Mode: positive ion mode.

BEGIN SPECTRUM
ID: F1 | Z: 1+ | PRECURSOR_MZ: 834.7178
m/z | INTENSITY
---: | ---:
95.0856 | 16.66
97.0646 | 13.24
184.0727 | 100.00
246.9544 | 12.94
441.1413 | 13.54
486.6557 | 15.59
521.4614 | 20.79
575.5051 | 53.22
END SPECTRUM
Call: By mass alone: 97.0646 C6H9O+, 95.0856 C7H11+. No confident formula. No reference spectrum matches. Retention time: 1123 s. Energy setting: 30.

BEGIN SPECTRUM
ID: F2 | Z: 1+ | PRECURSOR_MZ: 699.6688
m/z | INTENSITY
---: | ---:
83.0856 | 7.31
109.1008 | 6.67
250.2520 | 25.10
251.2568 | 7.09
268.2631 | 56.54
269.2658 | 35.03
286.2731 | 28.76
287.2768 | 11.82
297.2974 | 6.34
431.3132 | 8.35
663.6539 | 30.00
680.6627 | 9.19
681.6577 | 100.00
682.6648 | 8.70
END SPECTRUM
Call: Ion formula C43H88NO5+; adduct and structure open. What was isolated is the M+1 isotope of that ion. Retention time: 1119 s. Energy setting: 30.

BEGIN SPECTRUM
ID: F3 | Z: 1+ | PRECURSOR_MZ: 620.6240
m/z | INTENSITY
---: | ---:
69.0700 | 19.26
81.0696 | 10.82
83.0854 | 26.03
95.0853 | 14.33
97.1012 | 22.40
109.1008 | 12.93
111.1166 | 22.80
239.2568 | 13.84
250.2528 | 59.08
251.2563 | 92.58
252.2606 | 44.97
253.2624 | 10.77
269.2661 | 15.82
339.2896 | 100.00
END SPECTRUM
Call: By mass alone: 111.1166 C8H15+, 109.1008 C8H13+, 97.1012 C7H13+, 95.0853 C7H11+, 83.0854 C6H11+, 81.0696 C6H9+, 69.0700 C5H9+. No confident formula. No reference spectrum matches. Retention time: 1126 s. Energy setting: 30.

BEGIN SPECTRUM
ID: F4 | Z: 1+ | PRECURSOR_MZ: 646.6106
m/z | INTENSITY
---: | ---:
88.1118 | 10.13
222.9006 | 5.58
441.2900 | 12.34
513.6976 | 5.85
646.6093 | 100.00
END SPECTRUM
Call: Ion formula C40H81NNaO3+; adduct and structure open. Another ion of the same compound would help confirm this. Retention time: 1121 s. Energy setting: 30.

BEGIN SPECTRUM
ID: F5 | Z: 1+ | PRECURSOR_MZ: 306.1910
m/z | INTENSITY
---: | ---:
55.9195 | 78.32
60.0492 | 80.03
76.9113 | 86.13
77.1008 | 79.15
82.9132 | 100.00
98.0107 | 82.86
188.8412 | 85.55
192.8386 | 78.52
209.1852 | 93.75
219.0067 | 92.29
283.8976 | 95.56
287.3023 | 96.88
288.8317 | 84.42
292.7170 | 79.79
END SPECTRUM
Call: Tentative composition C14H28NO6+. A better scan would help confirm this. Much of the strong signal is not assigned to this ion. Retention time: 1126 s. Energy setting: 30.

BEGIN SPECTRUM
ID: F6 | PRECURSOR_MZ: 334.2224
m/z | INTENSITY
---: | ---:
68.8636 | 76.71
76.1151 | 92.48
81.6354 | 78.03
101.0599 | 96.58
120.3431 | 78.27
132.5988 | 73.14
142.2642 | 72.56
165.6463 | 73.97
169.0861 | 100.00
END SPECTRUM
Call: Tentative composition C16H32NO6+. A better scan would help confirm this. Much of the strong signal is not assigned to this ion. The spectrum may be mixed. Retention time: 1127 s. Energy setting: 30.

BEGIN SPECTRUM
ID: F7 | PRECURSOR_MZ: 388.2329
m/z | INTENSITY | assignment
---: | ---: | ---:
88.1118 | 100.00 | C5H14N+
93.3501 | 17.61 | 
181.5567 | 16.41 | 
191.6487 | 18.91 | 
195.4108 | 15.84 | 
END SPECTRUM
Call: Tentative composition C19H34NO7+. A better scan would help confirm this. Estimated probability 0.84. The spectrum may be mixed. Retention time: 1127 s. Energy setting: 30.

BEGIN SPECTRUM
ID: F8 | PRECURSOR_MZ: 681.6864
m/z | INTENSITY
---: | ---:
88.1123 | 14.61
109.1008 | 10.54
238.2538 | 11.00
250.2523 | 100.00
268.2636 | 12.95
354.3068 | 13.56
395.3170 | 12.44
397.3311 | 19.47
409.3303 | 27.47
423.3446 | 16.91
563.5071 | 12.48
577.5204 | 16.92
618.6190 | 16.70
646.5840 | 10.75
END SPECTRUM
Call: Tentative composition C43H89N2O3+. A better scan would help confirm this. Retention time: 1124 s. Energy setting: 30.

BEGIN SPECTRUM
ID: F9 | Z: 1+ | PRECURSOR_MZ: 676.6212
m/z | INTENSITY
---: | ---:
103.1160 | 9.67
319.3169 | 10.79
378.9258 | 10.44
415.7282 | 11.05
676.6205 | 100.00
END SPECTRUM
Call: Ion formula C41H83NNaO4+; adduct and structure open. Another ion of the same compound would help confirm this. Retention time: 1123 s. Energy setting: 30.

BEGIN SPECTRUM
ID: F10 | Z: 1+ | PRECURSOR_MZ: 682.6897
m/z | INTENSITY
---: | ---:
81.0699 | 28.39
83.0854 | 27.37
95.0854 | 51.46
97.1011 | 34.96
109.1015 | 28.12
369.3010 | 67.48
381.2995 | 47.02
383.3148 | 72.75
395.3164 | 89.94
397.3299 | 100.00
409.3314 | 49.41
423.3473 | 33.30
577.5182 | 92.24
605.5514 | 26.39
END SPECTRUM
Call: Ion formula C43H89N2O3+; adduct and structure open. What was isolated is the M+1 isotope of that ion. The spectrum may be mixed. Retention time: 1127 s. Energy setting: 30.

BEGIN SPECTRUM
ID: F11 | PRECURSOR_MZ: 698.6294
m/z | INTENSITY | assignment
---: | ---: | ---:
238.2521 | 3.98 | 
250.2526 | 17.92 | C17H32N+
251.2355 | 6.88 | C17H31O+
266.2835 | 4.58 | C18H36N+
268.2632 | 42.99 | C17H34NO+
278.2840 | 16.92 | C19H36N+
279.2669 | 6.35 | C19H35O+
286.2736 | 19.53 | C17H36NO2+
296.2945 | 45.75 | C19H38NO+
314.3050 | 17.25 | C19H40NO2+
644.6328 | 5.84 | 
662.6442 | 29.00 | 
680.6542 | 100.00 | 
681.6578 | 8.22 | 
END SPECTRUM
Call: Tentative composition C42H84NO6+. Another ion of the same compound would help confirm this. Estimated probability 0.74. The spectrum may be mixed. Retention time: 1127 s. Energy setting: 30.

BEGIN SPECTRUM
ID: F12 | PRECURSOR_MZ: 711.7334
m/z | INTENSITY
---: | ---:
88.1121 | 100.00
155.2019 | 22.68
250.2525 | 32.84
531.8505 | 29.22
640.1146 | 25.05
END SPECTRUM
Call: By mass alone: 88.1121 C5H14N+. Tentative formulas, best first: C45H95N2O3+ (score 0.43, explains 51%). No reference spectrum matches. The spectrum may be mixed. Retention time: 1121 s. Energy setting: 30.

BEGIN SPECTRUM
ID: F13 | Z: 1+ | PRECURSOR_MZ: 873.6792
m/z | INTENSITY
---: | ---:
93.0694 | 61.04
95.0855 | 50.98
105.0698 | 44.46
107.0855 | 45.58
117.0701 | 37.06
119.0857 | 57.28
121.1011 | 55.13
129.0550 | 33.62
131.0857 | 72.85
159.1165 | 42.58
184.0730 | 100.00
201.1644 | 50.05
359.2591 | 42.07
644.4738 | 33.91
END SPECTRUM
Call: By mass alone: 159.1165 C12H15+, 131.0857 C10H11+, 121.1011 C9H13+, 119.0857 C9H11+, 107.0855 C8H11+, 105.0698 C8H9+, 95.0855 C7H11+, 93.0694 C7H9+. No confident formula. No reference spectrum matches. Retention time: 1124 s. Energy setting: 30.

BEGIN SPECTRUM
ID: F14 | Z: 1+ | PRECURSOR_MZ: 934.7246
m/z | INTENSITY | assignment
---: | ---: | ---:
125.0002 | 2.26 | 
184.0731 | 100.00 | C5H15NO4P+
934.7272 | 3.44 | precursor
END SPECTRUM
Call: Tentative composition C55H101NO8P+. Retention time: 1120 s. Energy setting: 30.

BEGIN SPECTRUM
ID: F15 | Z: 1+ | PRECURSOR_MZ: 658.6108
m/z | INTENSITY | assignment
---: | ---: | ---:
88.1114 | 0.75 | C5H14N+
89.0595 | 3.22 | 
133.0855 | 3.42 | 
177.1118 | 1.10 | 
217.9474 | 0.52 | 
658.6105 | 100.00 | precursor
END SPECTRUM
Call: Tentatively the lipid Cer 41:1;O2 (C41H81NO3, [M+Na]+). Estimated probability 0.58. Retention time: 1124 s. Energy setting: 30.

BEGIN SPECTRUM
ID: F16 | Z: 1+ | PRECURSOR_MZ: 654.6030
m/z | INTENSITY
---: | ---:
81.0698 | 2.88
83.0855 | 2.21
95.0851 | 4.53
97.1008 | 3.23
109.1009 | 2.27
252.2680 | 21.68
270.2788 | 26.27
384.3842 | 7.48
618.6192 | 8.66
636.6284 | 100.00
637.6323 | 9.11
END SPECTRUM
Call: Ion formula C40H80NO5+; adduct and structure open. Much of the strong signal is not assigned to this ion. The spectrum may be mixed. Retention time: 1120 s. Energy setting: 30.

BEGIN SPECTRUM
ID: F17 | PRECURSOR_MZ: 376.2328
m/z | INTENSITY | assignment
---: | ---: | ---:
60.0809 | 27.93 | C3H10N+
75.2598 | 24.22 | 
88.1119 | 100.00 | C5H14N+
110.3677 | 21.00 | 
181.5158 | 22.79 | 
194.6521 | 23.51 | 
205.3006 | 20.46 | 
END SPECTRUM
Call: Tentative composition C18H34NO7+. A better scan would help confirm this. Estimated probability 0.83. Retention time: 1126 s. Energy setting: 30.

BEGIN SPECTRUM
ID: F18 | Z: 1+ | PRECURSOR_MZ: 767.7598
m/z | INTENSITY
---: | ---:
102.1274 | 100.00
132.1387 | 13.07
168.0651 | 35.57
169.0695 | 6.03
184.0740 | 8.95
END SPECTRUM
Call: By mass alone: 168.0651 C8H10NO3+, 102.1274 C6H16N+. No confident formula. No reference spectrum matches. Retention time: 1125 s. Energy setting: 30.

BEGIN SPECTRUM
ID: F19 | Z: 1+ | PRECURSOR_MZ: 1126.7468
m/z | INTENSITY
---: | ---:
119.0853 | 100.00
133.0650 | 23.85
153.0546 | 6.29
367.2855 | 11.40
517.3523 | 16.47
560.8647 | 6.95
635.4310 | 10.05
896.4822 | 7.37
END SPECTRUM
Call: By mass alone: 153.0546 C8H9O3+, 119.0853 C9H11+. No confident formula. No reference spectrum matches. Retention time: 1120 s. Energy setting: 30.

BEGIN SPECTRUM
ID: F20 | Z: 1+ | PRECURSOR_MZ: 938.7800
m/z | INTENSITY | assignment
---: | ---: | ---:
105.0694 | 43.24 | C8H9+
107.0854 | 48.12 | C8H11+
119.0862 | 77.69 | C9H11+
121.1014 | 85.30 | C9H13+
131.0855 | 85.64 | C10H11+
133.1008 | 100.00 | C10H13+
145.1017 | 37.45 | C11H13+
147.1167 | 33.54 | C11H15+
159.1174 | 39.97 | C12H15+
171.1177 | 38.70 | 
187.1469 | 35.40 | C14H19+
201.1625 | 46.36 | C15H21+
339.2991 | 39.21 | 
868.3370 | 31.62 | 
END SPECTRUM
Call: Tentative composition C59H104NO7+. Estimated probability 0.53. Retention time: 1125 s. Energy setting: 30.
Structure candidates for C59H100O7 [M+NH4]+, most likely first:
- CCCCCCCC=CCC=CCC=CCCCCCCCCCCC(=O)OCC1OC(OC2CCC3(C)C(=CCC4C3CCC3(C)C(C(C)CCCC(C)C)CCC43)C2)C(O)C(O)C1O, p=0.12
- not listed, p=0.88

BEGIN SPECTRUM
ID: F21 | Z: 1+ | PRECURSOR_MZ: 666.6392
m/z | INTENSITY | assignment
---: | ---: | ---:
238.2526 | 24.45 | C16H32N+
250.2526 | 100.00 | C17H32N+
251.2570 | 3.53 | 
268.2630 | 15.49 | C17H34NO+
618.6191 | 4.37 | 
630.6185 | 9.77 | C42H80NO2+ (loss of 2 H2O)
648.6310 | 3.38 | 
END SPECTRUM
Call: Likely the lipid Cer 42:1;O3 (C42H83NO4, [M+H]+). Estimated probability 0.88. Retention time: 1125 s. Energy setting: 30.

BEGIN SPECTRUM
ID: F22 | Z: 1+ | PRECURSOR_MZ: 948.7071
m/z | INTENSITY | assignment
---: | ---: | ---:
105.0699 | 79.93 | C8H9+
107.0859 | 39.33 | C8H11+
109.1011 | 45.29 | C8H13+
117.0697 | 67.58 | C9H9+
119.0854 | 63.38 | C9H11+
121.1008 | 35.35 | C9H13+
131.0854 | 100.00 | C10H11+
133.1016 | 42.26 | C10H13+
145.1019 | 41.48 | 
173.1324 | 36.35 | C13H17+
187.1479 | 37.72 | C14H19+
197.1321 | 31.25 | C15H17+
267.2128 | 28.83 | 
603.5344 | 28.93 | C39H71O4+
END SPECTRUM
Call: Ion C62H94NO6+, likely [M+NH4]+ of C62H90O6; structure open. Class: Glycerolipids. A better scan would help confirm this. Estimated probability 0.86. Retention time: 1121 s. Energy setting: 30.

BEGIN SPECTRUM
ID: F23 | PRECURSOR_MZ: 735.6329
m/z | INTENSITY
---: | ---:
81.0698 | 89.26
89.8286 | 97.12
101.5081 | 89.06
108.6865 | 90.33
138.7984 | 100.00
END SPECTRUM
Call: Tentative composition C45H84NO6+. What was isolated is the M+1 isotope of that ion. Retention time: 1123 s. Energy setting: 30.

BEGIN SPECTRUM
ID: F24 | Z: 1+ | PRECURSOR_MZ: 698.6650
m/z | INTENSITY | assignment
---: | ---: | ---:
238.2530 | 4.57 | C16H32N+
250.2527 | 17.92 | C17H32N+
251.2354 | 7.20 | 
266.2836 | 4.33 | C18H36N+
268.2632 | 41.55 | C17H34NO+
278.2840 | 21.06 | C19H36N+
279.2664 | 8.07 | 
286.2740 | 15.49 | C17H36NO2+
296.2945 | 50.29 | C19H38NO+
314.3052 | 20.13 | C19H40NO2+
644.6306 | 5.42 | 
662.6435 | 27.27 | C43H84NO3+ (loss of 2 H2O)
680.6544 | 100.00 | C43H86NO4+ (loss of H2O)
681.6569 | 12.30 | 
END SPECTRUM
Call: Ion C43H88NO5+, likely [M+H]+ of C43H87NO5; structure open. Class: Sphingolipids. Estimated probability 0.97. Retention time: 1126 s. Energy setting: 30.

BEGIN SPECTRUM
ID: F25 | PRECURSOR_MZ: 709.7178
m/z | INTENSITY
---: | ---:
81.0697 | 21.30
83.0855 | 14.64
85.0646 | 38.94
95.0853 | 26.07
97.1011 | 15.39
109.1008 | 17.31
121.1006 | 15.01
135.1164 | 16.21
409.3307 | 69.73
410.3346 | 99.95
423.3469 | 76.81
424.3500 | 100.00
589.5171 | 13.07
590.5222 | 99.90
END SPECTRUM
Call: By mass alone: 135.1164 C10H15+, 121.1006 C9H13+, 109.1008 C8H13+, 97.1011 C7H13+, 95.0853 C7H11+, 85.0646 C5H9O+, 83.0855 C6H11+, 81.0697 C6H9+. No confident formula. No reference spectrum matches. The spectrum may be mixed. Retention time: 1127 s. Energy setting: 30.

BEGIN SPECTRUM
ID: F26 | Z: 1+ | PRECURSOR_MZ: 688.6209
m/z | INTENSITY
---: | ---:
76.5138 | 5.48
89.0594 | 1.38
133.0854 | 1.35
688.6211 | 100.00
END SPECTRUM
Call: Tentative composition C42H83NNaO4+. Retention time: 1125 s. Energy setting: 30.

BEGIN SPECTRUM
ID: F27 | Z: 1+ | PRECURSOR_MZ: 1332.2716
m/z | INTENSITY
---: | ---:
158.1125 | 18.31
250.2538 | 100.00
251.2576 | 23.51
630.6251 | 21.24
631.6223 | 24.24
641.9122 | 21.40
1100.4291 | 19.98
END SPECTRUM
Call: Tentative composition C84H167N2O8+. Another ion of the same compound would help confirm this. Much of the strong signal is not assigned to this ion. Retention time: 1126 s. Energy setting: 30.

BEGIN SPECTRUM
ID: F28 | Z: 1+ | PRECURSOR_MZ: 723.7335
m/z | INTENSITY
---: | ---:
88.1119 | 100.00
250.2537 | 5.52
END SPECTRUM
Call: By mass alone: 88.1119 C5H14N+. Tentative formulas, best first: C46H95N2O3+ (score 0.75, explains 54%). The first would be C46H94N2O3 as [M+H]+. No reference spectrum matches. Retention time: 1124 s. Energy setting: 30.

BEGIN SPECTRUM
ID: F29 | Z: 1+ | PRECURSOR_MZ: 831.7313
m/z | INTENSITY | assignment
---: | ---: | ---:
184.0731 | 100.00 | C5H15NO4P+
END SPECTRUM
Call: Likely the lipid SM 43:0;O2 (C48H99N2O6P, [M+H]+). Estimated probability 0.88. Retention time: 1125 s. Energy setting: 30.

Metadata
Species: Caenorhabditis elegans
Instrument: Thermo Orbitrap ID-X Tribrid
Medium: NGM plates with OP50, 51 mM NaCl
Genotype: wild type
Time: day 1 adult
Material: whole worms (day 1 adults)
Method: positive mode lipidomics, C18
Sample: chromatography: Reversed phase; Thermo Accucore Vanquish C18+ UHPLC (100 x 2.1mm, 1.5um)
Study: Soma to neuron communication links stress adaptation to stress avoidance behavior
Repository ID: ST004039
